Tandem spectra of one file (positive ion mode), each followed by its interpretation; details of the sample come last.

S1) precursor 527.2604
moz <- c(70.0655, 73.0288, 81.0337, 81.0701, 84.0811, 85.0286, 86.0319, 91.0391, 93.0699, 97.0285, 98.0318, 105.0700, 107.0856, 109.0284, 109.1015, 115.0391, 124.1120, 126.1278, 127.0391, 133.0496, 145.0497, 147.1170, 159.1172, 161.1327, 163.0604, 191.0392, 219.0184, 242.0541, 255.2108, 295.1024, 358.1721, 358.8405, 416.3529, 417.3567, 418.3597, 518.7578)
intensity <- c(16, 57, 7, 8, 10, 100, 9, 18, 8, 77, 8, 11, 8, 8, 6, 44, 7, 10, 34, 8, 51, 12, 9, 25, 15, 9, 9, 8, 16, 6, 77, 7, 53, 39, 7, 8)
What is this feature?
Fragments with one fitting formula: 161.1327 C12H17+, 159.1172 C12H15+, 147.1170 C11H15+, 127.0391 C6H7O3+, 126.1278 C8H16N+, 124.1120 C8H14N+, 115.0391 C5H7O3+, 109.1015 C8H13+, 109.0284 C6H5O2+, 107.0856 C8H11+, 105.0700 C8H9+, 97.0285 C5H5O2+, 93.0699 C7H9+, 91.0391 C3H7O3+, 85.0286 C4H5O2+, 84.0811 C5H10N+, 81.0701 C6H9+, 81.0337 C5H5O+, 73.0288 C3H5O2+, 70.0655 C4H8N+. Possible markers: 70.0655 (proline immonium). Ranked ion formulas (unconfirmed): C25H39N2O10+ (score 0.30, explains 85%). RT 8.6 min.

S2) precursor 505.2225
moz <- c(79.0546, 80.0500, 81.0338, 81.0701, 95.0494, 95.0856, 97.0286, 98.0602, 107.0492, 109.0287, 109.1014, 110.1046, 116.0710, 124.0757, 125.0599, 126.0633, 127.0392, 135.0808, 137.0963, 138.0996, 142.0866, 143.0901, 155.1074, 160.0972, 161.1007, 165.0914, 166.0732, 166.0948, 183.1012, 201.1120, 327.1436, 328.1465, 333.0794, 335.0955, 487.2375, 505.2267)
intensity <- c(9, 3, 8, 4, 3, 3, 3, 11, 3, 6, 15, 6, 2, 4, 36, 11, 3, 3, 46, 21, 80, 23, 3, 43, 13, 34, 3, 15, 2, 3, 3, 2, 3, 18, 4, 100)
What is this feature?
Likely formula C21H38O12 ([M+Na]+, ion C21H38NaO12+). RT 7.9 min.

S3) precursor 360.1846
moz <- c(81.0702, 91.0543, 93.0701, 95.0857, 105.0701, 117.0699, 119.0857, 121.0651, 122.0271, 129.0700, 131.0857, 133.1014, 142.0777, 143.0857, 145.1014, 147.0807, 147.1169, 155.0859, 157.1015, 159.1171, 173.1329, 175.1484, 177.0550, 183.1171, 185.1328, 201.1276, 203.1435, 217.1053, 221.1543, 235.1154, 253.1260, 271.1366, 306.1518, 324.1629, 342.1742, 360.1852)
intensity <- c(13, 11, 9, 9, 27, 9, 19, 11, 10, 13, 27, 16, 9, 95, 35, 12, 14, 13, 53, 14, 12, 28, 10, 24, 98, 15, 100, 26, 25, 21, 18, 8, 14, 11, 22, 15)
label <- c("C6H9+", "C7H7+", "C7H9+", "C7H11+", "C8H9+", "C9H9+", "C9H11+", "C8H9O+", "C3H8NO2S+", "C10H9+", "C10H11+", "C10H13+", NA, "C11H11+", "C11H13+", "C10H11O+", "C11H15+", "C12H11+", "C12H13+", "C12H15+", "C13H17+", "C13H19+", "C10H9O3+", "C14H15+", "C14H17+", "C14H17O+", "C14H19O+", "C14H17S+", "C14H21O2+", "C14H19OS+", "C14H21O2S+", "C14H23O3S+ loss of C3H7NO2", "C17H24NO2S+ loss of 3 H2O", "C17H26NO3S+ loss of 2 H2O", "C17H28NO4S+ loss of H2O", "precursor")
What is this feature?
Ion formula probably C17H30NO5S+. Confidence 0.50. RT 8.0 min.

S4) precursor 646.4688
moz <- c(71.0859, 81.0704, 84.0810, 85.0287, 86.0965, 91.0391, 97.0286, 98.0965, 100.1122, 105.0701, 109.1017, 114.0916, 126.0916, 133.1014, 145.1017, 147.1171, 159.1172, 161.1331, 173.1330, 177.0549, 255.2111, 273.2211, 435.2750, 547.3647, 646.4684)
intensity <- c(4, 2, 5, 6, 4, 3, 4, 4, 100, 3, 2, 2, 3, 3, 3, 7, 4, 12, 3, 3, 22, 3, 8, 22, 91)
label <- c("C5H11+", NA, "C5H10N+", "C4H5O2+", NA, NA, "C5H5O2+", NA, "C6H14N+", NA, NA, NA, NA, NA, NA, "C11H15+", "C12H15+", "C12H17+", NA, NA, "C19H27+", NA, "C25H39O6+", "C32H51O7+ loss of C6H13N", "precursor")
Best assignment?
Ion formula probably C38H64NO7+. Confidence 0.51. RT 9.0 min.

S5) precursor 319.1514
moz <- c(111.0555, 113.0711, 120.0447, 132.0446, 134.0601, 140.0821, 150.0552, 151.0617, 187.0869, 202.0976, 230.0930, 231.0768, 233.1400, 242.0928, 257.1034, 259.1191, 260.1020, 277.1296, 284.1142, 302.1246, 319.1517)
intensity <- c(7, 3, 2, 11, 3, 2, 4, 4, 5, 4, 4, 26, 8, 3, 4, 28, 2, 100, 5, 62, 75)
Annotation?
Neutral losses: NH3 to 302.1246. Ranked ion formulas (unconfirmed): C14H19N6O3+ (score 0.68, explains 100%); C13H23N2O7+ (score 0.31, explains 78%). The first would be C14H18N6O3 as [M+H]+. Assuming C14H19N6O3+: peaks explained: 302.1246 C14H16N5O3+, 284.1142 C14H14N5O2+, 277.1296 C13H17N4O3+, 259.1191 C13H15N4O2+, 257.1034 C13H13N4O2+, 233.1400 C12H17N4O+, 231.0768 C12H11N2O3+, 230.0930 C12H12N3O2+, 187.0869 C11H11N2O+, 151.0617 C6H7N4O+, 150.0552 C8H8NO2+, 132.0446 C8H6NO+, 111.0555 C5H7N2O+. RT 7.5 min.

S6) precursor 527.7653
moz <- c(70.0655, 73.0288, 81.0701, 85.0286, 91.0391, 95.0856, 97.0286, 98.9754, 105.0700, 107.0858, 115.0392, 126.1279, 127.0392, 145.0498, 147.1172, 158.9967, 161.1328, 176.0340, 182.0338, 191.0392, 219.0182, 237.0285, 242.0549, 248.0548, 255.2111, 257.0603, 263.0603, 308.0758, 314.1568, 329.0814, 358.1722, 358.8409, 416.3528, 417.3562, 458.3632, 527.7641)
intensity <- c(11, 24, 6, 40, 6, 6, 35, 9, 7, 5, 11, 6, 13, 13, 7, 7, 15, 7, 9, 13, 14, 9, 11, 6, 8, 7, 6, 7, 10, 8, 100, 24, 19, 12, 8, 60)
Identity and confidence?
Fragments with one fitting formula: 161.1328 C12H17+, 147.1172 C11H15+, 127.0392 C6H7O3+, 126.1279 C8H16N+, 115.0392 C5H7O3+, 107.0858 C8H11+, 105.0700 C8H9+, 97.0286 C5H5O2+, 95.0856 C7H11+, 91.0391 C3H7O3+, 85.0286 C4H5O2+, 81.0701 C6H9+, 73.0288 C3H5O2+, 70.0655 C4H8N+. RT 8.6 min.

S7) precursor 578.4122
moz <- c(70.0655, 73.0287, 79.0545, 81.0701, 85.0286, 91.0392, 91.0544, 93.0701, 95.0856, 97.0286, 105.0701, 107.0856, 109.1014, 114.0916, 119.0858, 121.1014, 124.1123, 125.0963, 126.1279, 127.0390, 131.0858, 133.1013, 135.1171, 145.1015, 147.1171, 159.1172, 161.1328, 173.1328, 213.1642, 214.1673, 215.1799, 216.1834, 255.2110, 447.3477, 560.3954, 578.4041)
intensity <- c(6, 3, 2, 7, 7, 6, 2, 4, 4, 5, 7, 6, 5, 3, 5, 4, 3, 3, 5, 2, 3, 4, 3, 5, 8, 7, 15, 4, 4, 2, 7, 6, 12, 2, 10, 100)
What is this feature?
Fragments with one fitting formula: 173.1328 C13H17+, 161.1328 C12H17+, 159.1172 C12H15+, 147.1171 C11H15+, 145.1015 C11H13+, 135.1171 C10H15+, 133.1013 C10H13+, 131.0858 C10H11+, 127.0390 C6H7O3+, 126.1279 C8H16N+, 125.0963 C8H13O+, 124.1123 C8H14N+, 121.1014 C9H13+, 119.0858 C9H11+, 114.0916 C6H12NO+, 109.1014 C8H13+, 107.0856 C8H11+, 105.0701 C8H9+, 97.0286 C5H5O2+, 95.0856 C7H11+, 93.0701 C7H9+, 91.0544 C7H7+, 91.0392 C3H7O3+, 85.0286 C4H5O2+, 81.0701 C6H9+, 79.0545 C6H7+, 73.0287 C3H5O2+, 70.0655 C4H8N+. Possible markers: 91.0544 (benzyl or tropylium), 70.0655 (proline immonium). RT 9.3 min.

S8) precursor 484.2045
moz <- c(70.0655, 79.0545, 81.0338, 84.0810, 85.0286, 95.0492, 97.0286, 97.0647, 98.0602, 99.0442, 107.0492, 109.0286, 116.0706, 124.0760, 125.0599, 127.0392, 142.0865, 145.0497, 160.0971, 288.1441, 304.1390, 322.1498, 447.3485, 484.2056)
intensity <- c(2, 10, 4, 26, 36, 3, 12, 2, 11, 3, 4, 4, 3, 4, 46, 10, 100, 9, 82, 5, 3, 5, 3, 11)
label <- c(NA, "C6H7+", "C5H5O+", "C5H10N+", "C4H5O2+", NA, "C5H5O2+", NA, "C5H8NO+", NA, "C7H7O+", "C6H5O2+", NA, NA, "C7H9O2+", "C6H7O3+", "C7H12NO2+", "C6H9O4+", "C7H14NO3+", "C13H22NO6+", NA, "C13H24NO8+", NA, "precursor")
Which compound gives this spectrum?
Likely formula C19H33NO13 ([M+H]+, ion C19H34NO13+). Confidence 0.72. RT 8.0 min.

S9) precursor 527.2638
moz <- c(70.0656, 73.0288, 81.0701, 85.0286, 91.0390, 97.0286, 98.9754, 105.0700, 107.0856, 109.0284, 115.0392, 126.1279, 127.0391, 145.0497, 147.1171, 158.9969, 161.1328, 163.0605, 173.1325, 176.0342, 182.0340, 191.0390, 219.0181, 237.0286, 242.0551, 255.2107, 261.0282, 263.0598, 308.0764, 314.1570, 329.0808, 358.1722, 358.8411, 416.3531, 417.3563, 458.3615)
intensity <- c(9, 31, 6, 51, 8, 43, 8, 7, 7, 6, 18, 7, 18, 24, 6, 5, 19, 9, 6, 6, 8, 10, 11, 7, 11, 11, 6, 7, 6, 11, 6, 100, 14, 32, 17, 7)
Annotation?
Fragments with one fitting formula: 173.1325 C13H17+, 161.1328 C12H17+, 147.1171 C11H15+, 127.0391 C6H7O3+, 126.1279 C8H16N+, 115.0392 C5H7O3+, 107.0856 C8H11+, 105.0700 C8H9+, 97.0286 C5H5O2+, 91.0390 C3H7O3+, 85.0286 C4H5O2+, 81.0701 C6H9+, 73.0288 C3H5O2+, 70.0656 C4H8N+. RT 8.6 min.

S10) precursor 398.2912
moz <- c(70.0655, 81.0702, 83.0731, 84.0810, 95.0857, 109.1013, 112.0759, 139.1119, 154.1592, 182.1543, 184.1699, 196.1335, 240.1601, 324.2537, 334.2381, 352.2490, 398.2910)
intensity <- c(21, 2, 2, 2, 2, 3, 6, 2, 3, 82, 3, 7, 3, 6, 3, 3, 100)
label <- c("C4H8N+", NA, NA, NA, NA, NA, "C6H10NO+", NA, NA, "C11H20NO+", NA, "C11H18NO2+", NA, "C19H34NO3+ loss of C3H6O2", NA, "C20H34NO4+ loss of C2H6O", "precursor")
What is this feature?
Ion formula probably C22H40NO5+. A better scan would help confirm this. Confidence 0.88. RT 9.0 min.

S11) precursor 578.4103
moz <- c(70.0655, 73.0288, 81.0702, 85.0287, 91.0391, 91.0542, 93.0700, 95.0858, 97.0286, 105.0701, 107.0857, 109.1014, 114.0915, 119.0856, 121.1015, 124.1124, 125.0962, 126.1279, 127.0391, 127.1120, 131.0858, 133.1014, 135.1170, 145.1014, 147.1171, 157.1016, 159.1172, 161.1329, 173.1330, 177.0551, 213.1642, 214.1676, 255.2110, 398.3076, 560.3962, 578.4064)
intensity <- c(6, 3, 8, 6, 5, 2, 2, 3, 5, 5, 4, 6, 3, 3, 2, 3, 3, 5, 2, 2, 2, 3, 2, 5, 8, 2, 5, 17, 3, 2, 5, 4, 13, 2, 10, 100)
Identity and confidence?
Fragments with one fitting formula: 173.1330 C13H17+, 161.1329 C12H17+, 159.1172 C12H15+, 157.1016 C12H13+, 147.1171 C11H15+, 145.1014 C11H13+, 135.1170 C10H15+, 133.1014 C10H13+, 131.0858 C10H11+, 127.1120 C8H15O+, 127.0391 C6H7O3+, 126.1279 C8H16N+, 125.0962 C8H13O+, 124.1124 C8H14N+, 121.1015 C9H13+, 119.0856 C9H11+, 114.0915 C6H12NO+, 109.1014 C8H13+, 107.0857 C8H11+, 105.0701 C8H9+, 97.0286 C5H5O2+, 95.0858 C7H11+, 93.0700 C7H9+, 91.0542 C7H7+, 91.0391 C3H7O3+, 85.0287 C4H5O2+, 81.0702 C6H9+, 73.0288 C3H5O2+, 70.0655 C4H8N+. Possible markers: 70.0655 (proline immonium). Ranked ion formulas (unconfirmed): C30H60NO7S+ (score 0.12, explains 96%). RT 9.2 min.

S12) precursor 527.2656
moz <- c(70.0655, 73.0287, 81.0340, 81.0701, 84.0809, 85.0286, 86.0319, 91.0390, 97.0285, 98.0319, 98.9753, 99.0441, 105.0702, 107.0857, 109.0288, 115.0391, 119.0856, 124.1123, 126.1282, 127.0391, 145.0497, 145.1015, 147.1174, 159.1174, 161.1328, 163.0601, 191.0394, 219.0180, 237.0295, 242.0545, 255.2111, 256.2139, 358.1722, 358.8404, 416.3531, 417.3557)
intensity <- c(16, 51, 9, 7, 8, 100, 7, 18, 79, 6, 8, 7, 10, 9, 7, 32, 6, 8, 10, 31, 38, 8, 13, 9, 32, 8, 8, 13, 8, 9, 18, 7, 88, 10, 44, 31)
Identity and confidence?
Fragments with one fitting formula: 161.1328 C12H17+, 159.1174 C12H15+, 147.1174 C11H15+, 145.1015 C11H13+, 127.0391 C6H7O3+, 126.1282 C8H16N+, 124.1123 C8H14N+, 119.0856 C9H11+, 115.0391 C5H7O3+, 109.0288 C6H5O2+, 107.0857 C8H11+, 105.0702 C8H9+, 99.0441 C5H7O2+, 97.0285 C5H5O2+, 91.0390 C3H7O3+, 85.0286 C4H5O2+, 84.0809 C5H10N+, 81.0701 C6H9+, 81.0340 C5H5O+, 73.0287 C3H5O2+, 70.0655 C4H8N+. Possible markers: 70.0655 (proline immonium). RT 8.6 min.

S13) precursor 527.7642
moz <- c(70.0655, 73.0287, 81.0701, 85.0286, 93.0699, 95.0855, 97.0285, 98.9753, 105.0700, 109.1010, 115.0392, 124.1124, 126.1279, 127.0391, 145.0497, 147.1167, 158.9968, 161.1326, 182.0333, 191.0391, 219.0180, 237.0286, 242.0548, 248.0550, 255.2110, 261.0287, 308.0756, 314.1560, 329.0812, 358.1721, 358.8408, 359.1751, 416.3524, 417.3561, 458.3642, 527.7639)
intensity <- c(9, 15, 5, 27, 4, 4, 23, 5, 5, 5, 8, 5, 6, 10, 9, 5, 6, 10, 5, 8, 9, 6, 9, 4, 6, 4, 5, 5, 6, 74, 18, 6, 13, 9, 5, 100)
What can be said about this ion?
Fragments with one fitting formula: 161.1326 C12H17+, 147.1167 C11H15+, 127.0391 C6H7O3+, 126.1279 C8H16N+, 124.1124 C8H14N+, 115.0392 C5H7O3+, 109.1010 C8H13+, 105.0700 C8H9+, 97.0285 C5H5O2+, 95.0855 C7H11+, 93.0699 C7H9+, 85.0286 C4H5O2+, 81.0701 C6H9+, 73.0287 C3H5O2+, 70.0655 C4H8N+. RT 8.6 min.

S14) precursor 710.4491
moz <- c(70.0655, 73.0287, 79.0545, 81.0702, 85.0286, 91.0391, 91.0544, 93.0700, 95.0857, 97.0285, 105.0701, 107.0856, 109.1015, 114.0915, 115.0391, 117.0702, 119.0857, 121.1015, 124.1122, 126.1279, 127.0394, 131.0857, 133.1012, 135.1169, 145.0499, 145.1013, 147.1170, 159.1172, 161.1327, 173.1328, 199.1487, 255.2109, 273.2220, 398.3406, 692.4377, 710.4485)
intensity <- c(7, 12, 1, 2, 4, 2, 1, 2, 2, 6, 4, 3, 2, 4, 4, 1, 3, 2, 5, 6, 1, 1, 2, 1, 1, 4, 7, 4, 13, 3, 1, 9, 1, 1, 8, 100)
label <- c("C4H8N+", "C3H5O2+", "C6H7+", "C6H9+", "C4H5O2+", "C3H7O3+", "C7H7+", "C7H9+", "C7H11+", "C5H5O2+", "C8H9+", "C8H11+", "C8H13+", "C6H12NO+", "C5H7O3+", "C9H9+", "C9H11+", "C9H13+", "C8H14N+", "C8H16N+", "C6H7O3+", "C10H11+", "C10H13+", "C10H15+", "C6H9O4+", "C11H13+", "C11H15+", "C12H15+", "C12H17+", "C13H17+", "C15H19+", "C19H27+", "C19H29O+", NA, "C38H62NO10+ loss of H2O", "precursor")
Which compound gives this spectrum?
Tentatively CC1CCC2(NC1)OC1CC3C4CCC5CC(OC6OC(CO)C(OC7OCC(O)C(O)C7O)C(O)C6O)CCC5(C)C4CCC3(C)C1C2C or a related isomer (C38H63NO11, [M+H]+). Confidence 0.51. RT 8.6 min.
Chance of each structure for C38H63NO11 [M+H]+: CC1CCC2(NC1)OC1CC3C4CCC5CC(OC6OC(CO)C(OC7OCC(O)C(O)C7O)C(O)C6O)CCC5(C)C4CCC3(C)C1C2C, p=33%; CC1CCC2(NC1)OC1CC3C4CCC5CC(OC6OC(CO)C(O)C(OC7OCC(O)C(O)C7O)C6O)CCC5(C)C4CCC3(C)C1C2C, p=4%; CC1CCC2(NC1)OC1CC3C4CCC5CC(OC6OC(COC7OCC(O)C(O)C7O)C(O)C(O)C6O)CCC5(C)C4CCC3(C)C1C2C, p=3%; none of these, p=60%

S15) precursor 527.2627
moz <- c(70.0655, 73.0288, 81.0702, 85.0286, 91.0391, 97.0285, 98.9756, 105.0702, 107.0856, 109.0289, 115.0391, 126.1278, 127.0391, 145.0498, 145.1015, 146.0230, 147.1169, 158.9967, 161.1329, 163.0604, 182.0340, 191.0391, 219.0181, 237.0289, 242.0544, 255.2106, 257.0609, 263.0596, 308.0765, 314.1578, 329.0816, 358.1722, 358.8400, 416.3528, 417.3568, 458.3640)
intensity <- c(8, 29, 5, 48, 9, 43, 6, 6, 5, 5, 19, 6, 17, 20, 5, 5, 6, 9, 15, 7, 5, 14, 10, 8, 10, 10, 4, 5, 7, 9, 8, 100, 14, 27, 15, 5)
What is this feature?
Fragments with one fitting formula: 161.1329 C12H17+, 147.1169 C11H15+, 127.0391 C6H7O3+, 126.1278 C8H16N+, 115.0391 C5H7O3+, 107.0856 C8H11+, 105.0702 C8H9+, 97.0285 C5H5O2+, 91.0391 C3H7O3+, 85.0286 C4H5O2+, 81.0702 C6H9+, 73.0288 C3H5O2+, 70.0655 C4H8N+. RT 8.6 min.

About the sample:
Species: Solanum lycopersicum
Instrument: Q Exactive
Method: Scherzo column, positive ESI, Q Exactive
Material: Roots
Extract: methanol-water (1:1)
Data set: Tomato Endophyte Positive Mode
Repository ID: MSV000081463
